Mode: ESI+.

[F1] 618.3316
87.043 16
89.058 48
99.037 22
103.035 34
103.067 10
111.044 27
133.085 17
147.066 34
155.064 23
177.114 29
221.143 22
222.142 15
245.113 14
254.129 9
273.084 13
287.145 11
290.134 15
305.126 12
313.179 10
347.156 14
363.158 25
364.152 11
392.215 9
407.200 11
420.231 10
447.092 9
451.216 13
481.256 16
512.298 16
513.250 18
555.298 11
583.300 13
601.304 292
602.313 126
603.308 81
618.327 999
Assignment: Fragments with one fitting formula: 133.085 C6H13O3+, 111.044 C6H7O2+, 89.058 C4H9O2+, 87.043 C4H7O2+. Possible markers: 89.058 (polyethylene glycol unit). Formula: undetermined. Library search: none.

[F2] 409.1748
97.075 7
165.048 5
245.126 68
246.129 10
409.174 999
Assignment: Best ion formula, uncertain: C23H25N2O5+.

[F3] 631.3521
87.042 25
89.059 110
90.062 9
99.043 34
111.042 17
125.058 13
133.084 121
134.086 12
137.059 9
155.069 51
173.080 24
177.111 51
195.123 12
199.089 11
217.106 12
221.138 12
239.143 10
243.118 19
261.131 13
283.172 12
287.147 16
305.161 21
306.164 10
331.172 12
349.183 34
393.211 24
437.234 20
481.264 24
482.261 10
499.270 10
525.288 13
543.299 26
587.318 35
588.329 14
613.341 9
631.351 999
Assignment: Likely formula C28H54O15 ([M+H]+, ion C28H55O15+).
Structure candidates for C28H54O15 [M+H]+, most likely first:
OCCOCCOCCOCCOCCOCCOC1COC2C(OCCOCCOCCOCCOCCO)COC12 (in silico) 5%
O=C(O)CCCCC(=O)OCCOCCOCCOCCOCCOCCOCCOCCOCCOCCOCCO 4%
O=C(CCCCC(=O)OCCOCCOCCOCCOCCOCCO)OCCOCCOCCOCCOCCO (in silico) 3%
not listed 88%

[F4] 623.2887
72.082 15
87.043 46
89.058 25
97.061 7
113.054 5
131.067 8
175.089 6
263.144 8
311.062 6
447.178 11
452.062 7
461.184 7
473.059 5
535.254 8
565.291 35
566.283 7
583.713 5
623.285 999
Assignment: Fragments with one fitting formula: 89.058 C4H9O2+, 87.043 C4H7O2+. Possible markers: 89.058 (polyethylene glycol unit). Formula: undetermined. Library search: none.

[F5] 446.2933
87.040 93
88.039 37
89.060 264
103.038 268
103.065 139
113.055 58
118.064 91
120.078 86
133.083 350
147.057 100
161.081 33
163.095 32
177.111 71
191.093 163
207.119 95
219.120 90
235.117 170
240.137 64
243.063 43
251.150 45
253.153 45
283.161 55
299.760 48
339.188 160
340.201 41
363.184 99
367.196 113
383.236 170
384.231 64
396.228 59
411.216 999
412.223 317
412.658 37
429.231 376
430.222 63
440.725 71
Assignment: Best ion formula, uncertain: C19H44NO10+. Much of the strong signal is not assigned to this ion.

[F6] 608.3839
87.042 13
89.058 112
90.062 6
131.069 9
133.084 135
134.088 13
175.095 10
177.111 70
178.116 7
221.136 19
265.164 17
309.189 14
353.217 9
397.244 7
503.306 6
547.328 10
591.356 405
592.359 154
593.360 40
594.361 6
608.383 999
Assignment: Precursor loses NH3 to 591.356. Likely HO-PEG13-OH, OCCOCCOCCOCCOCCOCCOCCOCCOCCOCCOCCOCCOCCO (C26H54O14, [M+NH4]+). Likely class: Organooxygen compounds.
Structure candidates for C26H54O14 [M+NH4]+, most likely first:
HO-PEG13-OH, OCCOCCOCCOCCOCCOCCOCCOCCOCCOCCOCCOCCOCCO 85%
not listed 15%

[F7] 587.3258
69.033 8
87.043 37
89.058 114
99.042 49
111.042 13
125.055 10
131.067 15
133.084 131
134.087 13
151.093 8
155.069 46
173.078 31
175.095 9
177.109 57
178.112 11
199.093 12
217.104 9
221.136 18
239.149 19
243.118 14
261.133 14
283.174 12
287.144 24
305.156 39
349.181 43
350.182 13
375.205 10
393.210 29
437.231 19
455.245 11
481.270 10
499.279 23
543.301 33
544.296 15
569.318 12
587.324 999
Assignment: Best ion formula, uncertain: C26H51O14+.

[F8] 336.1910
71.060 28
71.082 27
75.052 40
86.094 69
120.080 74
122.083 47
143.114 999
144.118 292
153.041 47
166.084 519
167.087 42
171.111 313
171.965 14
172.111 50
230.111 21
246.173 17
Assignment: Best ion formula, uncertain: C17H26N3O4+. This spectrum alone may not be enough to confirm it. Much of the strong signal is not assigned to this ion.

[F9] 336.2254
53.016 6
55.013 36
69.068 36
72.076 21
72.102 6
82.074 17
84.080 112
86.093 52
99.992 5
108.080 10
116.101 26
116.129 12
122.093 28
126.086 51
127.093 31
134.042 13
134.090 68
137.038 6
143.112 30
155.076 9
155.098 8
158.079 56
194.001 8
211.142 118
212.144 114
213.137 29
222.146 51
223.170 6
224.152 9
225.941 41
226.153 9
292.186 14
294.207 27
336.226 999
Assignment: Fragments with one fitting formula: 108.080 C7H10N+, 84.080 C5H10N+, 69.068 C5H9+. Possible markers: 84.080 (lysine or pipecolate immonium). Formula: undetermined. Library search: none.

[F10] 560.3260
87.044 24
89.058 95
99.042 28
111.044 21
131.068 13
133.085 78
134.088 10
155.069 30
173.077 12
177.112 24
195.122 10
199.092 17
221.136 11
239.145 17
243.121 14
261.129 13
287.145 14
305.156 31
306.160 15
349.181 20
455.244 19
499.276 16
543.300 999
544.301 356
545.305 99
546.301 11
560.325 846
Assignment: Best ion formula, uncertain: C24H50NO13+.

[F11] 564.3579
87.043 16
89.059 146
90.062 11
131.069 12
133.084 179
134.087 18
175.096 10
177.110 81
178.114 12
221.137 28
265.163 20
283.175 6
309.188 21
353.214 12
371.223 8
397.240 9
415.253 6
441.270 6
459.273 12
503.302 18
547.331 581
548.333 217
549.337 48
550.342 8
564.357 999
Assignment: Ion formula C24H54NO13+; adduct and structure open. Another ion of the same compound would help confirm this.

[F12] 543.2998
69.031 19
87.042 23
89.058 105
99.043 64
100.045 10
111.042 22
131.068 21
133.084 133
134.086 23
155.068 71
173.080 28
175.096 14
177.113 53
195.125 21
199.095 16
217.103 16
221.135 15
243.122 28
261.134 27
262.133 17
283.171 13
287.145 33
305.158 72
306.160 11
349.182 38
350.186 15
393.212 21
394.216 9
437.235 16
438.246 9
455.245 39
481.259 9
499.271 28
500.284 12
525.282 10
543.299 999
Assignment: Likely formula C24H46O13 ([M+H]+, ion C24H47O13+).

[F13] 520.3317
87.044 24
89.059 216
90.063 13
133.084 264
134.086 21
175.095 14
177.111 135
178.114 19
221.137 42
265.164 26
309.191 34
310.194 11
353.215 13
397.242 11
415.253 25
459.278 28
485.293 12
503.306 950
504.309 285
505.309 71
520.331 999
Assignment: Best ion formula, uncertain: C22H50NO12+. This spectrum alone may not be enough to confirm it.

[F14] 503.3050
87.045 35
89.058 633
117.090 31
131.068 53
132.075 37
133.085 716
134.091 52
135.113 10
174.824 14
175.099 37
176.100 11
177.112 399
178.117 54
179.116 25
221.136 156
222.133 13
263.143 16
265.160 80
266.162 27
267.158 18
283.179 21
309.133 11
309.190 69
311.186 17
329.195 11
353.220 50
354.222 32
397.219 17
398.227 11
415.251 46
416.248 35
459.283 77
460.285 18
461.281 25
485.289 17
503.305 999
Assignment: Fragments with one fitting formula: 133.085 C6H13O3+, 89.058 C4H9O2+. Possible markers: 133.085 (polyethylene glycol unit), 89.058 (polyethylene glycol unit). Formula: undetermined. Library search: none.

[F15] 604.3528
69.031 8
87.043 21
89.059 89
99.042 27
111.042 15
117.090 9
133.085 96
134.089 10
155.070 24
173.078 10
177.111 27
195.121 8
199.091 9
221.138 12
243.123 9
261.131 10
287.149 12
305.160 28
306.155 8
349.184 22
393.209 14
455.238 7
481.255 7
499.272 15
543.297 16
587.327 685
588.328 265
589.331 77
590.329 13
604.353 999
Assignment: Fragments with one fitting formula: 89.059 C4H9O2+. Tentative formulas, best first: C30H51N3NaO8+ (97% of fragment height). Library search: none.

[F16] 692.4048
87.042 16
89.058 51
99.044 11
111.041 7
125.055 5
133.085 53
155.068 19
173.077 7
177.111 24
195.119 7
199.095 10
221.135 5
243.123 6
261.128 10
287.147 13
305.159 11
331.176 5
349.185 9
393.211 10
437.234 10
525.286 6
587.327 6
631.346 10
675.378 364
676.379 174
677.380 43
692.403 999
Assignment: Likely formula C30H58O16 ([M+NH4]+, ion C30H62NO16+).
